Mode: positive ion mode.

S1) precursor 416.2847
87.044|3; 89.059|71 C4H9O2+; 107.070|6 C4H11O3+; 133.085|100 C6H13O3+; 134.089|4
151.096|2; 177.112|31 C8H17O4+; 195.122|2; 221.138|4; 239.148|3
283.174|5 C12H27O7+; 327.200|5 C14H31O8+ (C4H11NO lost); 371.226|20 C16H35O9+ (C2H7N lost); 372.230|3
Identity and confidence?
Likely formula C18H38O9 ([M+NH4]+, ion C18H42NO9+). Likely class: Organooxygen compounds. It comes off at 187 s.
Candidates for C18H38O9 [M+NH4]+, with the chance of each: 3,6,9,12,15,18,21,24-octaoxahexacosan-1-ol, CCOCCOCCOCCOCCOCCOCCOCCOCCO: 0.41; something else: 0.59

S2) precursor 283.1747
89.059|58 C4H9O2+; 107.070|5 C4H11O3+; 133.086|45 C6H13O3+; 151.096|2; 177.098|3
177.114|6; 239.149|3; 265.105|3; 265.152|100
Annotation?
[M+H]+ of C12H26O7; best candidate, uncertain: Hexaethylene glycol, OCCOCCOCCOCCOCCOCCO. It comes off at 161 s.
Candidates for C12H26O7 [M+H]+, with the chance of each: Hexaethylene glycol, OCCOCCOCCOCCOCCOCCO: 0.70; something else: 0.30

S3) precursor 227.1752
100.112|66 C6H14N+; 117.138|2; 209.165|42 C12H21N2O+ (H2O lost); 227.175|100 C12H23N2O2+ precursor
Annotation?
[M+H]+ of C12H22N2O2; best candidate, uncertain: 1,8-diazacyclotetradecane-2,7-dione, O=C1CCCCC(=O)NCCCCCCN1. It comes off at 176 s.
Candidates for C12H22N2O2 [M+H]+, with the chance of each: 1,8-diazacyclotetradecane-2,7-dione, O=C1CCCCC(=O)NCCCCCCN1: 0.65; something else: 0.35

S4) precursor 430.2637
87.044|49 C4H7O2+; 89.059|60 C4H9O2+; 103.038|100 C4H7O3+; 103.075|5 C5H11O2+; 107.070|9 C4H11O3+
113.059|5 C6H9O2+; 131.070|26 C6H11O3+; 133.085|90 C6H13O3+; 147.065|20 C6H11O4+; 163.096|10 C7H15O4+
175.096|17 C8H15O4+; 177.112|29 C8H17O4+; 191.091|7 C8H15O5+; 207.122|8 C9H19O5+; 219.122|7 C10H19O5+
235.117|8 C10H19O6+; 253.166|5; 385.205|12 C16H33O10+ (C2H7N lost)
Annotation?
[M+NH4]+ of C18H36O10; best candidate, uncertain: CCOC(=O)COCCOCCOCCOCCOCCOCCOCCO. It comes off at 198 s.
Candidates for C18H36O10 [M+NH4]+, with the chance of each: CCOC(=O)COCCOCCOCCOCCOCCOCCOCCO: 0.69; COC(=O)CCOCCOCCOCCOCCOCCOCCOCCO: 0.05; something else: 0.26

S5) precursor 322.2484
96.080|1; 113.107|2 C6H13N2+; 114.091|6 C6H12NO+; 208.180|1; 209.164|38 C12H21N2O+
210.168|4; 226.191|5 C12H24N3O+ (C6H8O lost); 322.248|100 C18H32N3O2+ precursor
Identity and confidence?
Best ion formula, uncertain: C18H32N3O2+. It comes off at 201 s.

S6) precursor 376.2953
58.935|2; 72.030|2; 78.093|2; 91.054|6 C7H7+; 119.086|10 C9H11+
150.127|100 C10H16N+; 191.083|2; 296.777|2; 358.209|26
Which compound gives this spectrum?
Likely formula C22H37N3O2 ([M+H]+, ion C22H38N3O2+). It comes off at 161 s.

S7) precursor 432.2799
69.034|2; 73.028|3; 73.065|3; 87.044|100 C4H7O2+; 89.059|20 C4H9O2+
95.049|3; 113.059|16 C6H9O2+; 117.090|3; 131.070|28 C6H11O3+; 133.086|24 C6H13O3+
157.086|8 C8H13O3+; 175.096|13 C8H15O4+; 177.112|7 C8H17O4+; 201.111|3; 219.123|4 C10H19O5+
351.198|3
What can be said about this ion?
[M+NH4]+ of C18H38O10; probably Nonaethylene glycol, OCCOCCOCCOCCOCCOCCOCCOCCOCCO or a near isomer. It comes off at 182 s.
Candidates for C18H38O10 [M+NH4]+, with the chance of each: Nonaethylene glycol, OCCOCCOCCOCCOCCOCCOCCOCCOCCO: 0.39; something else: 0.61

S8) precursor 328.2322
89.059|72 C4H9O2+; 107.070|7 C4H11O3+; 133.086|100 C6H13O3+; 151.096|5 C6H15O4+; 177.112|36 C8H17O4+
195.122|10 C8H19O5+; 221.138|2; 239.148|10 C10H23O6+ (C4H11NO lost); 283.175|89 C12H27O7+ (C2H7N lost); 284.113|3
284.178|5; 300.107|4; 328.234|2 C14H34NO7+ precursor
Best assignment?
[M+NH4]+ of C14H30O7; best candidate, uncertain: CCOCCOCCOCCOCCOCCOCCO. It comes off at 157 s.
Candidates for C14H30O7 [M+NH4]+, with the chance of each: CCOCCOCCOCCOCCOCCOCCO: 0.63; something else: 0.37

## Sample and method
Source given for the study: environmental samples
Instrument: LTQ Orbitrap Elite
Study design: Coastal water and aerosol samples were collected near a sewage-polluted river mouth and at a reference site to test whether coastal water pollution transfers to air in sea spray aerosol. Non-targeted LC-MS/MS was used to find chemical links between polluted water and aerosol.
Sample: material: sea spray aerosol on filter
Project: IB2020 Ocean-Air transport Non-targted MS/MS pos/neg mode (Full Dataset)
